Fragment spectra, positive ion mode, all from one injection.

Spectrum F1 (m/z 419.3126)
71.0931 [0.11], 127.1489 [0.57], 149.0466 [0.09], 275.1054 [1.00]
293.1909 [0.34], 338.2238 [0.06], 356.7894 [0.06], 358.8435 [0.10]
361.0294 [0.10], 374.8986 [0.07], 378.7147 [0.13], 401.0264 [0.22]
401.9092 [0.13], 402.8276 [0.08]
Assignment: Best ion formula, uncertain: C26H43O4+. This scan alone may not settle the call. Some main peaks are unassigned, so the spectrum may be mixed. Retention time: 1.7 min.

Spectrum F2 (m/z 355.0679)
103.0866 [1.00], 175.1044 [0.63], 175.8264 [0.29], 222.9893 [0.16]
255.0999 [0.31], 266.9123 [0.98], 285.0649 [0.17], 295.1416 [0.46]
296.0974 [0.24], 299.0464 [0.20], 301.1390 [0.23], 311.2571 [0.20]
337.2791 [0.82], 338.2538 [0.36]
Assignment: Likely siloxane background ion. This scan alone may not settle the call. Confidence 0.93. Retention time: 1.9 min.

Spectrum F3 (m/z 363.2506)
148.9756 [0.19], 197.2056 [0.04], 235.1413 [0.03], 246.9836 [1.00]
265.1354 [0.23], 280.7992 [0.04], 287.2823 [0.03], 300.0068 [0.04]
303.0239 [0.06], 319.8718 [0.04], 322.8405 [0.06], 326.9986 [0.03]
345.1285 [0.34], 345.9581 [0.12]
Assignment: Best ion formula, uncertain: C22H35O4+. This scan alone may not settle the call. Some main peaks are unassigned, so the spectrum may be mixed. Retention time: 1.5 min.

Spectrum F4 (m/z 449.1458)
136.9999 [0.02], 147.1159 [0.03], 155.0090 [0.03], 260.9904 [0.19] <C5H11O8P2+>
337.0212 [0.81] <C11H15O8P2+>, 393.0837 [1.00] <C15H23O8P2+>, 449.1483 [0.15] <C19H31O8P2+ precursor>
Assignment: Tentatively CC(C)(C)c1ccc(OP2(=O)OCC3(COP(=O)(O)OC3)CO2)c(C(C)(C)C)c1 (C19H30O8P2, [M+H]+). Confidence 0.51. Retention time: 2.8 min.
Structure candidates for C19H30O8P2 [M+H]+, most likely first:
  CC(C)(C)c1ccc(OP2(=O)OCC3(COP(=O)(O)OC3)CO2)c(C(C)(C)C)c1: 0.51
  other: 0.49

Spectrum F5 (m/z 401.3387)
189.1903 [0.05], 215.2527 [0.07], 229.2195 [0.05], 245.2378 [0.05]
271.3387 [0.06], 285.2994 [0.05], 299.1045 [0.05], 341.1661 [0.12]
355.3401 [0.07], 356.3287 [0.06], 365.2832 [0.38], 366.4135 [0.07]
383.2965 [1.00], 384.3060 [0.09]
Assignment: Best ion formula, uncertain: C27H45O2+. This scan alone may not settle the call. Some main peaks are unassigned, so the spectrum may be mixed. Retention time: 1.4 min.

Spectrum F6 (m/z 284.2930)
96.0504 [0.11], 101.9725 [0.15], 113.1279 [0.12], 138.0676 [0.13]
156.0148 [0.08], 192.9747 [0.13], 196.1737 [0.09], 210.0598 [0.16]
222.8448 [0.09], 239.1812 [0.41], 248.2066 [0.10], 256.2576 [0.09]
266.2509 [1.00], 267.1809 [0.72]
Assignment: Best ion formula, uncertain: C18H38NO+. Some main peaks are unassigned, so the spectrum may be mixed. Retention time: 1.3 min.

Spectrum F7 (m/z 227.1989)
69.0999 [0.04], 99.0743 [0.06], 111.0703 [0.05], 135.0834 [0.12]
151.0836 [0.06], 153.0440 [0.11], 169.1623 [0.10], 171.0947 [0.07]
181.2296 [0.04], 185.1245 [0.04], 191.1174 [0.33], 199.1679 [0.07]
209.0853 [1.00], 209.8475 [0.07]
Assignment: Ion formula C14H27O2+; adduct and structure open. This scan alone may not settle the call. Some main peaks are unassigned, so the spectrum may be mixed. Retention time: 2.2 min.

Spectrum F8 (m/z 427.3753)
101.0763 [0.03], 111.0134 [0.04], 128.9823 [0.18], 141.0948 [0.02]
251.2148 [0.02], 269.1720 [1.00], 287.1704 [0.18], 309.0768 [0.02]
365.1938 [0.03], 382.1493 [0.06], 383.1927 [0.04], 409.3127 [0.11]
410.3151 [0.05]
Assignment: Ion formula C26H51O4+; adduct and structure open. This scan alone may not settle the call. Some main peaks are unassigned, so the spectrum may be mixed. Retention time: 2.6 min.

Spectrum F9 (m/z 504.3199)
319.1071 [0.07] <C17H20O4P+>, 375.1696 [1.00] <C21H28O4P+>, 403.2004 [0.07] <C23H32O4P+>, 431.2316 [0.64] <C25H36O4P+>
459.2617 [0.05] <C27H40O4P+>, 487.2933 [0.17] <C29H44O4P+>
Assignment: Best ion formula, uncertain: C29H47NO4P+. Confidence 0.59. Retention time: 2.6 min.
Structure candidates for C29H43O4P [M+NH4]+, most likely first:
  CC(C)(C)c1cc2c(c(C(C)(C)C)c1)OP(=O)(O)Oc1c(cc(C(C)(C)C)cc1C(C)(C)C)C2: 0.29
  other: 0.71

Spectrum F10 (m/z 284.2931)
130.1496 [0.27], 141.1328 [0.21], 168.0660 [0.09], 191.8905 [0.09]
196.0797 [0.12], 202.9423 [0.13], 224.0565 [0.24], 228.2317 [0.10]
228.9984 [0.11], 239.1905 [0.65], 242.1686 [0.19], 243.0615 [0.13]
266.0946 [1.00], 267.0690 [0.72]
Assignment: Best ion formula, uncertain: C18H38NO+. Some main peaks are unassigned, so the spectrum may be mixed. Retention time: 2.3 min.

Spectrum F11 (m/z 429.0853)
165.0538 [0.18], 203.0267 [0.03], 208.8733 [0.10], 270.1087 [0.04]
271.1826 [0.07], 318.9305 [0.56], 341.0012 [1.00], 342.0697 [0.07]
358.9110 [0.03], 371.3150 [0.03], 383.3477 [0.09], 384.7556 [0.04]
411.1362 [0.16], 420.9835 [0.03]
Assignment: Likely siloxane background ion. This scan alone may not settle the call. Confidence 0.93. Retention time: 2.1 min.

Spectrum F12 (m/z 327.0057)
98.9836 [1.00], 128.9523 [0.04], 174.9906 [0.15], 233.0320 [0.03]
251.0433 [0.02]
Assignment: Best ion formula, uncertain: C9H19Cl3O4P+. Confidence 0.88. Retention time: 1.1 min.
Structure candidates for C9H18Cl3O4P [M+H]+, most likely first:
  Tris(1-chloro-2-propyl)phosphate, CC(CCl)OP(=O)(OC(C)CCl)OC(C)CCl: 0.30
  Tris(2-chloropropyl) phosphate, CC(Cl)COP(=O)(OCC(C)Cl)OCC(C)Cl: 0.04
  other: 0.66

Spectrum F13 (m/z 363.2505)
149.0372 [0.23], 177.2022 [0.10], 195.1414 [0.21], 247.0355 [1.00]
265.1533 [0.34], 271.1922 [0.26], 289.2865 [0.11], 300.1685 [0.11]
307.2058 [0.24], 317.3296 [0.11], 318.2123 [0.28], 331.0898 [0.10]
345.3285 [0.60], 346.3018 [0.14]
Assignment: Ion formula C22H35O4+; adduct and structure open. This scan alone may not settle the call. Some main peaks are unassigned, so the spectrum may be mixed. Retention time: 2.6 min.

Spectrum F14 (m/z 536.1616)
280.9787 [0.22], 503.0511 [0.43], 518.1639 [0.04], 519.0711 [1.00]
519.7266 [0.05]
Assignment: Likely siloxane background ion. This scan alone may not settle the call. Confidence 0.93. Retention time: 1.2 min.

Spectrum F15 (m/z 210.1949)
98.0959 [0.23] <C6H12N+>, 106.8611 [0.09], 138.1268 [0.38] <C9H16N+>, 148.1114 [0.15]
149.1195 [0.22] <C10H15N+•>, 150.0897 [0.22], 153.1094 [0.15], 153.1377 [1.00] <C9H17N2+>
164.1053 [0.19], 168.0755 [0.73], 168.1017 [0.10], 193.1330 [0.12]
193.1692 [0.17] <C12H21N2+>, 210.1960 [0.51] <C12H24N3+ precursor>
Assignment: Best ion formula, uncertain: C12H24N3+. Confidence 0.56. Retention time: 1.7 min.

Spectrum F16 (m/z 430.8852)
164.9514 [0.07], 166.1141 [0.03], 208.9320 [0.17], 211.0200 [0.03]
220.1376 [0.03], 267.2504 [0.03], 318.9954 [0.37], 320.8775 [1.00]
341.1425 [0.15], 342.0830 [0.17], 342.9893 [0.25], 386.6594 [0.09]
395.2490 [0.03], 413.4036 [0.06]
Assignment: Likely inorganic or metal-containing ion. This scan alone may not settle the call. Confidence 0.78. Retention time: 1.8 min.

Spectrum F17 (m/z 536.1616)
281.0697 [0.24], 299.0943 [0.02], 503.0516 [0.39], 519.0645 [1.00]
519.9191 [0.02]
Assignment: Likely siloxane background ion. This scan alone may not settle the call. Confidence 0.93. Retention time: 2.2 min.

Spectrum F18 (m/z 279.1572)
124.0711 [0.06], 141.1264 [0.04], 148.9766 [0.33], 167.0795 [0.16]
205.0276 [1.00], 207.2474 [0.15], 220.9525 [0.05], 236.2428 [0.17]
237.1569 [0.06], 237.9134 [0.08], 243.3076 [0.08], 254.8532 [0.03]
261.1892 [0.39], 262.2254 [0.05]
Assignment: Best ion formula, uncertain: C16H23O4+. This scan alone may not settle the call. Some main peaks are unassigned, so the spectrum may be mixed. Retention time: 1.4 min.

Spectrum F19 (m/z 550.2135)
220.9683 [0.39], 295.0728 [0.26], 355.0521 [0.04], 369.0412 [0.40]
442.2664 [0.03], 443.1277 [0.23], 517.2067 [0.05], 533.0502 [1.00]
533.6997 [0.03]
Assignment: Likely siloxane background ion. This scan alone may not settle the call. Confidence 0.93. Retention time: 2.3 min.

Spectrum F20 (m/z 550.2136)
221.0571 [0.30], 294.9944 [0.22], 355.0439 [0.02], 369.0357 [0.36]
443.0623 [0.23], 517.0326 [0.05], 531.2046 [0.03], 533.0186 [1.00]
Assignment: Likely siloxane background ion. This scan alone may not settle the call. Confidence 0.93. Retention time: 1.2 min.

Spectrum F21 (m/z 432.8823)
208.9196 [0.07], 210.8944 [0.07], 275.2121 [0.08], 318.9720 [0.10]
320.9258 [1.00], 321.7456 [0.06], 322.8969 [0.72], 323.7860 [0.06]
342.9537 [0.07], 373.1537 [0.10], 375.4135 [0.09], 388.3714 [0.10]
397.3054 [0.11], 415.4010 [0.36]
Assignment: Likely inorganic or metal-containing ion. This scan alone may not settle the call. Confidence 0.78. Retention time: 2.0 min.

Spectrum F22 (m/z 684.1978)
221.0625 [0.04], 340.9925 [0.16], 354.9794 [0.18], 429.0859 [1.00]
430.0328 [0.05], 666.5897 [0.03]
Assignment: Likely siloxane background ion. This scan alone may not settle the call. Confidence 0.93. Retention time: 2.4 min.

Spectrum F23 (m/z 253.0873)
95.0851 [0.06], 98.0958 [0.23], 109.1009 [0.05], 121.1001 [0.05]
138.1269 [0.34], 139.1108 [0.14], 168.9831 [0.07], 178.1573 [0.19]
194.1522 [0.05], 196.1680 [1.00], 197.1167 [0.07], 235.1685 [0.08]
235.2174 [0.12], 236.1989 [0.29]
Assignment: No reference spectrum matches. No confident formula. By mass alone: 95.0851 C7H11+. Retention time: 1.9 min.

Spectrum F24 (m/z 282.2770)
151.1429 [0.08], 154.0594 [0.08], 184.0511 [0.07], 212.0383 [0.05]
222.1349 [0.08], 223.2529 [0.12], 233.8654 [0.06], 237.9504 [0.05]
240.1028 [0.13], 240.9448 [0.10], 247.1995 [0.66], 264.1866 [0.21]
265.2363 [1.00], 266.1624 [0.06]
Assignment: Best ion formula, uncertain: C18H36NO+. Some main peaks are unassigned, so the spectrum may be mixed. Retention time: 1.0 min.

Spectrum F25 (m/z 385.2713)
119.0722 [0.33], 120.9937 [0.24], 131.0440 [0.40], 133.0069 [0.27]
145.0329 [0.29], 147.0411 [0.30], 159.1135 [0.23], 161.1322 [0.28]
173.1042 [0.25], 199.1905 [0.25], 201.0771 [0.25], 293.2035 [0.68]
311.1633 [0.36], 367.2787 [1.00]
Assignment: Ion formula C25H37O3+; adduct and structure open. This scan alone may not settle the call. Some main peaks are unassigned, so the spectrum may be mixed. Retention time: 2.7 min.

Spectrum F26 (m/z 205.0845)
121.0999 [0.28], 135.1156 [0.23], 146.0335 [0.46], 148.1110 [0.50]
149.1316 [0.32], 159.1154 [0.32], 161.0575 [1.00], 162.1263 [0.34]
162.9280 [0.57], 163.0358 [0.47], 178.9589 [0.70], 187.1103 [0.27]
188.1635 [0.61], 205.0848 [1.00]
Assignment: Best ion formula, uncertain: C12H13O3+. This spectrum alone may not be enough to confirm it. Retention time: 2.0 min.

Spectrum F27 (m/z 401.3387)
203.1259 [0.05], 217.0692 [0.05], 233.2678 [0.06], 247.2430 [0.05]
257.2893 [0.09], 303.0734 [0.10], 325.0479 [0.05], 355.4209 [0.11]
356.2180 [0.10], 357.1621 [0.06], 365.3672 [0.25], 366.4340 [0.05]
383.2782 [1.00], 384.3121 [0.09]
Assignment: Ion formula C27H45O2+; adduct and structure open. This scan alone may not settle the call. Some main peaks are unassigned, so the spectrum may be mixed. Retention time: 2.5 min.

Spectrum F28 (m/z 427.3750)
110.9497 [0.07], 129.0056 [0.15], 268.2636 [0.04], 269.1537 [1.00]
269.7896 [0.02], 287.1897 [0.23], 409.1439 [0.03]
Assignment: Ion formula C26H51O4+; adduct and structure open. This scan alone may not settle the call. Some main peaks are unassigned, so the spectrum may be mixed. Retention time: 1.5 min.

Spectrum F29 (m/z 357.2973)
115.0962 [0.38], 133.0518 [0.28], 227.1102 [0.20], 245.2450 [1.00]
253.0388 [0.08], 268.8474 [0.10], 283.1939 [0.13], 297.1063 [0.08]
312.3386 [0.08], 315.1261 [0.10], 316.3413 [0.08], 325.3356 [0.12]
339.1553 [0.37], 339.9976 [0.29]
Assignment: Best ion formula, uncertain: C21H41O4+. Some main peaks are unassigned, so the spectrum may be mixed. Retention time: 1.8 min.

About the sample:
Organism: Mus musculus
Method: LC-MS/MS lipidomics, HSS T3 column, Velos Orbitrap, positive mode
Strain: C57BL/6J
Material: lung
Data set: Lipidomics reveals dramatic lipid compositional changes in the maturing postnatal lung
